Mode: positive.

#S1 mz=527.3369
91.055		421 = C7H7+
104.062		37
105.070		172 = C8H9+
133.101		999 = C10H13+
147.081		46 = C10H11O+
ID: Best ion formula, uncertain: C32H47O6+. Eluted at 534 s.

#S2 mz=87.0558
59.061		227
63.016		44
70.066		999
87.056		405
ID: Best ion formula, uncertain: C3H7N2O+. A better scan would help confirm this. Eluted at 534 s.

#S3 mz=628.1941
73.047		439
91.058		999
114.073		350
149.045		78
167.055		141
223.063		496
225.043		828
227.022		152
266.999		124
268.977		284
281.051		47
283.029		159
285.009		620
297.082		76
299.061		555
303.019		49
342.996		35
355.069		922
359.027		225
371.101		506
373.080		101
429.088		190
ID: Likely siloxane background ion. Eluted at 535 s.

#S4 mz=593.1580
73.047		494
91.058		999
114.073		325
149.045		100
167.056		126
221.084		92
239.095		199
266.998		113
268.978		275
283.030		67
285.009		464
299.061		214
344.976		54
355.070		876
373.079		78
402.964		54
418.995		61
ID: Likely siloxane background ion. Eluted at 537 s.

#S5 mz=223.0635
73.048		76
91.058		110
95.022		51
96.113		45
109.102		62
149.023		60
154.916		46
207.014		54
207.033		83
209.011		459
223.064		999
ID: Likely metal adduct ion. Eluted at 538 s.

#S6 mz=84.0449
56.050		312 = C3H6N+
57.054		228
66.040		12
84.045		999 = C4H6NO+ (precursor)
ID: Best ion formula, uncertain: C4H6NO+. Eluted at 539 s.

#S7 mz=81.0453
54.035		999 = C3H4N+
79.055		97
81.045		662 = C4H5N2+ (precursor)
ID: Composition C4H5N2+; not identified further. A better scan would help confirm this. Eluted at 541 s.
Possible structures for C4H4N2 [M+H]+ (probability): Pyrimidine, c1cncnc1 (0.13); Pyrazine, c1cnccn1 (0.10); Pyridazine, c1ccnnc1 (0.03); not listed (0.74)

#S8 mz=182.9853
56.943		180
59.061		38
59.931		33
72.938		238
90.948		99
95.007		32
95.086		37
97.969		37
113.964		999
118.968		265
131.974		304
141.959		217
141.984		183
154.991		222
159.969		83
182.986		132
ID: Likely inorganic or metal-containing ion. Eluted at 541 s.

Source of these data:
MS platform: Q Exactive Plus
Extract: methanol/dichloromethane/ethyl acetate/acetonitrile 1:1:1:1
Setting: city: Oklahoma City
State: OK
Method: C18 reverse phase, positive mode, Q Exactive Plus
Material: backyard soil
Project: Universtiy of Oklahoma USA soils 2019
